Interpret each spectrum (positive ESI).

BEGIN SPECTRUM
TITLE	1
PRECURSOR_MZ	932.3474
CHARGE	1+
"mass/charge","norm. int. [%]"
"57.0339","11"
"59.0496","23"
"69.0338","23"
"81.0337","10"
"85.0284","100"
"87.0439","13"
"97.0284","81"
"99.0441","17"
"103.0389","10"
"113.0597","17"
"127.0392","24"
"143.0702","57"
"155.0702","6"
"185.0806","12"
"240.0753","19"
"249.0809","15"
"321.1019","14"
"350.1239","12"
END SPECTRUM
Small ions: 155.0702 C8H11O3+, 143.0702 C7H11O3+, 127.0392 C6H7O3+, 113.0597 C6H9O2+, 103.0389 C4H7O3+, 99.0441 C5H7O2+, 97.0284 C5H5O2+, 87.0439 C4H7O2+, 85.0284 C4H5O2+, 81.0337 C5H5O+, 69.0338 C4H5O+, 59.0496 C3H7O+, 57.0339 C3H5O+. Observed at 2.1 min.

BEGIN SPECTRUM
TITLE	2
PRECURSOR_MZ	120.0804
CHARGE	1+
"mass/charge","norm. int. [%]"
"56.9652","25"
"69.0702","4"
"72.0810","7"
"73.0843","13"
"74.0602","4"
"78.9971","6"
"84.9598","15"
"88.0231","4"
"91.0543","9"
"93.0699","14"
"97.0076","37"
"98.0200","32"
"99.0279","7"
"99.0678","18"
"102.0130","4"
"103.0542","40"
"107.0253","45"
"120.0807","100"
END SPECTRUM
Best ion formula, uncertain: C8H10N+. A better scan would help confirm this. Observed at 2.2 min.

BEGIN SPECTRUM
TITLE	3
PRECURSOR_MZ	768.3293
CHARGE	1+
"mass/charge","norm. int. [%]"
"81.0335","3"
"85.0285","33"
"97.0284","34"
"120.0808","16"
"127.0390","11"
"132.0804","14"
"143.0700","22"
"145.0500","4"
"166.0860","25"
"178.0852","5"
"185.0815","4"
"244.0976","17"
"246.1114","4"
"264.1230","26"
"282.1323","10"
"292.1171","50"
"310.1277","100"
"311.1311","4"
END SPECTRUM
Small ions: 143.0700 C7H11O3+, 132.0804 C9H10N+, 127.0390 C6H7O3+, 120.0808 C8H10N+, 97.0284 C5H5O2+, 85.0285 C4H5O2+. Possible markers: 120.0808 (phenylalanine immonium). Observed at 1.9 min.

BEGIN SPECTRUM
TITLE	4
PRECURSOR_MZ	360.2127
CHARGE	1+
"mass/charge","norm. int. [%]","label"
"70.0654","11","C4H8N+"
"72.0810","79","C4H10N+"
"84.0444","22","C4H6NO+"
"86.0965","95","C5H12N+"
"87.0440","7","C4H7O2+"
"102.0549","18","C4H8NO2+"
"110.0712","7","C5H8N3+"
"118.0862","100","C5H12NO2+"
"129.0658","11","C5H9N2O2+"
"132.1018","12","C6H14NO2+"
"141.0657","8","C6H9N2O2+"
"183.1127","12","C9H15N2O2+"
"197.1284","62","C10H17N2O2+"
"201.1233","9","C9H17N2O3+"
"215.1391","81","C10H19N2O3+"
"225.1236","17","C11H17N2O3+"
"231.1703","7","C11H23N2O3+"
"243.1337","18","C11H19N2O4+"
END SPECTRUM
Tentatively Glu-Ile-Val, CCC(C)C(NC(=O)C(N)CCC(=O)O)C(=O)NC(C(=O)O)C(C)C or a related isomer (C16H29N3O6, [M+H]+). Class: Polypeptides. (p = 0.51). Observed at 2.2 min.
Structure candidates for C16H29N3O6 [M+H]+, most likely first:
- 34% Glu-Ile-Val, CCC(C)C(NC(=O)C(N)CCC(=O)O)C(=O)NC(C(=O)O)C(C)C
- 9% Glu-Leu-Val, CC(C)CC(NC(=O)C(N)CCC(=O)O)C(=O)NC(C(=O)O)C(C)C
- 57% not listed

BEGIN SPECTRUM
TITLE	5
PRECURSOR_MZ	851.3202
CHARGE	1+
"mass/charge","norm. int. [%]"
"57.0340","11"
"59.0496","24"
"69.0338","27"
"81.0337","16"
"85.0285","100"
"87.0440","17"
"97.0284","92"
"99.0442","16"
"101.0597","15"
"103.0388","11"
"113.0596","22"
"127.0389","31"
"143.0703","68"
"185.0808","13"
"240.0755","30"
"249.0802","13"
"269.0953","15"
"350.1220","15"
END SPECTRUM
Small ions: 143.0703 C7H11O3+, 127.0389 C6H7O3+, 113.0596 C6H9O2+, 103.0388 C4H7O3+, 101.0597 C5H9O2+, 99.0442 C5H7O2+, 97.0284 C5H5O2+, 87.0440 C4H7O2+, 85.0285 C4H5O2+, 81.0337 C5H5O+, 69.0338 C4H5O+, 59.0496 C3H7O+, 57.0340 C3H5O+. Observed at 2.2 min.

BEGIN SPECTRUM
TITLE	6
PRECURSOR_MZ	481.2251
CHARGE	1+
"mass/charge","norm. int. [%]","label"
"70.0654","1","C4H8N+"
"72.0810","1","C4H10N+"
"84.0808","1","C5H10N+"
"86.0964","2","C5H12N+"
"97.0283","1",""
"110.0713","1",""
"114.0549","1","C5H8NO2+"
"120.0808","1","C8H10N+"
"136.0757","1","C8H10NO+"
"201.0068","1",""
"219.0176","4",""
"237.0281","1",""
"261.1299","1",""
"290.9951","1",""
"326.9692","1",""
"349.1834","16",""
"350.1852","1",""
"481.2253","100","precursor"
END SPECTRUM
Best ion formula, uncertain: C20H34N4NaO8+. Another ion of the same compound would help confirm this. (p = 0.55). Observed at 2.2 min.

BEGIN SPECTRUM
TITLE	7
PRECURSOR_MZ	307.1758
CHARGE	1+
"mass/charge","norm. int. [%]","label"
"70.0654","100","C4H8N+"
"72.0810","3",""
"74.0603","3",""
"84.0808","4",""
"86.0965","5","C5H12N+"
"112.0869","53","C5H10N3+"
"116.0705","2",""
"144.1020","3",""
"177.0222","5",""
"188.0705","8","C11H10NO2+"
"195.0324","3",""
"205.0977","4",""
"223.0275","2",""
"307.1761","23","precursor"
END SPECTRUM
Best ion formula, uncertain: C15H23N4O3+. Another ion of the same compound would help confirm this. (p = 0.55). Observed at 2.2 min.

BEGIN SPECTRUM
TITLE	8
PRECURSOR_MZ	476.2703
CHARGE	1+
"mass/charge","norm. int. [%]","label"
"70.0653","7",""
"72.0810","18",""
"84.0809","5",""
"85.0286","8","C4H5O2+"
"86.0965","23",""
"87.0441","6","C4H7O2+"
"89.0597","100","C4H9O2+"
"97.0287","5","C5H5O2+"
"116.0707","4",""
"133.0859","74",""
"143.0706","4","C7H11O3+"
"177.1122","20","C8H17O4+"
"199.1299","12",""
"217.0819","5",""
"239.1498","5",""
"245.0757","7",""
"301.0722","47",""
"327.2011","49","C14H31O8+"
END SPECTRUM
Best ion formula, uncertain: C19H42NO12+. (p = 0.81). Observed at 2.2 min.

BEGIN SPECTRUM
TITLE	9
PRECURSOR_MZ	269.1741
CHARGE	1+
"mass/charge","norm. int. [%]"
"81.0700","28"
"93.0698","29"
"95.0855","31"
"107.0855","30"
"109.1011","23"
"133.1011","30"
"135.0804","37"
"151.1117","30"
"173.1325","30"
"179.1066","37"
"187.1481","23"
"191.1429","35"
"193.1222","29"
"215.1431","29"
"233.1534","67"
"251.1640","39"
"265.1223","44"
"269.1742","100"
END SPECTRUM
Precursor loses H2O to 251.1640, 2 H2O to 233.1534, 3 H2O to 215.1431. Small ions: 151.1117 C10H15O+, 135.0804 C9H11O+, 109.1011 C8H13+, 107.0855 C8H11+, 95.0855 C7H11+, 93.0698 C7H9+, 81.0700 C6H9+. Observed at 2.2 min.

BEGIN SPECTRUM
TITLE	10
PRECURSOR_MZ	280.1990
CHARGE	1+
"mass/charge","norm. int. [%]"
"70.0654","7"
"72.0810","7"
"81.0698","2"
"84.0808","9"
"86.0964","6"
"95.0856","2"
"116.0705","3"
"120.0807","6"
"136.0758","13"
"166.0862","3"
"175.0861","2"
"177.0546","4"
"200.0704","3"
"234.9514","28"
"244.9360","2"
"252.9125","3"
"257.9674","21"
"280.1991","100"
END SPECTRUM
Composition C13H27N3NaO2+; not identified further. Another ion of the same compound would help confirm this. Observed at 1.9 min.

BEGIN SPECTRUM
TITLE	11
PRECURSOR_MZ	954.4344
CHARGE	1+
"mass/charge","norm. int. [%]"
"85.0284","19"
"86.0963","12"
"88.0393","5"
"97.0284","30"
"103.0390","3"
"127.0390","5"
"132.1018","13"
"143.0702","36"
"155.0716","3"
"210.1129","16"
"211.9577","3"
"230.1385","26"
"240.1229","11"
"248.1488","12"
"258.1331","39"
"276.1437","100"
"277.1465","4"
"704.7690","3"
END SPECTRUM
Small ions: 143.0702 C7H11O3+, 132.1018 C6H14NO2+, 127.0390 C6H7O3+, 97.0284 C5H5O2+, 86.0963 C5H12N+, 85.0284 C4H5O2+. Observed at 1.9 min.

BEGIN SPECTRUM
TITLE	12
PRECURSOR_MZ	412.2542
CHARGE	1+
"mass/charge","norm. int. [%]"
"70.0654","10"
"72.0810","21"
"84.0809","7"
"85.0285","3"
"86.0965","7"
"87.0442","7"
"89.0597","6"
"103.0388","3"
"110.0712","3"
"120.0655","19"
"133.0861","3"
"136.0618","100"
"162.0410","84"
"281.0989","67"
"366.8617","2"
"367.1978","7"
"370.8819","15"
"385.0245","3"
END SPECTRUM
Small ions: 162.0410 C6H4N5O+, 136.0618 C5H6N5+, 120.0655 C4H10NO3+, 89.0597 C4H9O2+, 87.0442 C4H7O2+, 86.0965 C5H12N+, 84.0809 C5H10N+, 72.0810 C4H10N+, 70.0654 C4H8N+. Possible markers: 136.0618 (protonated adenine). Observed at 1.9 min.

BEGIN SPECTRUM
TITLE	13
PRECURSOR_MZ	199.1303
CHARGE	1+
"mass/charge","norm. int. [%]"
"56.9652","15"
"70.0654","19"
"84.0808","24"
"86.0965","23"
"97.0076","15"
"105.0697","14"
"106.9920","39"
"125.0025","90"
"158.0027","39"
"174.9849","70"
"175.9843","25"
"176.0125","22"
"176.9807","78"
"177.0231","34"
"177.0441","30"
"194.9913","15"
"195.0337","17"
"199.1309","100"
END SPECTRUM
Not annotated. Observed at 2.2 min.

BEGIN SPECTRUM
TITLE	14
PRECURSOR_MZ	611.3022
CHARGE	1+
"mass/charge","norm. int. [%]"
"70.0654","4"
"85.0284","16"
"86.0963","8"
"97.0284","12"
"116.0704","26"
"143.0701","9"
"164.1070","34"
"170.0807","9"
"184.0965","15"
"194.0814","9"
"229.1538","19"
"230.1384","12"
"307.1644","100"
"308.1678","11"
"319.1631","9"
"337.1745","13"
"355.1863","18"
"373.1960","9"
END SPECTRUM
Small ions: 164.1070 C10H14NO+, 143.0701 C7H11O3+, 116.0704 C5H10NO2+, 97.0284 C5H5O2+, 86.0963 C5H12N+, 85.0284 C4H5O2+. Observed at 1.9 min.

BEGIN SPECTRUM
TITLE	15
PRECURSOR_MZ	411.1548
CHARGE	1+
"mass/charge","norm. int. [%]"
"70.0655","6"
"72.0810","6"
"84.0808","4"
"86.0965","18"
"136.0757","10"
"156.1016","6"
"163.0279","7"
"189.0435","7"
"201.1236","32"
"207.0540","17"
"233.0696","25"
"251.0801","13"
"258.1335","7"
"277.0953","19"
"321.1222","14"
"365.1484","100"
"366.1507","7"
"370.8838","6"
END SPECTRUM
Precursor loses CH2O2 to 365.1484. Small ions: 156.1016 C8H14NO2+, 136.0757 C8H10NO+, 86.0965 C5H12N+, 72.0810 C4H10N+, 70.0655 C4H8N+. Possible markers: 86.0965 (leucine or isoleucine immonium). Ranked ion formulas (unconfirmed): C14H27N4O8S+ 0.13. Observed at 2.0 min.

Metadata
Sample origin: Homo sapiens
Mass spectrometer: Q Exactive
Study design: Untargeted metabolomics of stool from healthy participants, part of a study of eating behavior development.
Sample: clinical group: healthy; extract: ethanol-water (9:1); method: C18 RP-UHPLC, Q Exactive, positive mode; material: stool
Project: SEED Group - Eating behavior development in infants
Tags: Metabolomics
Repository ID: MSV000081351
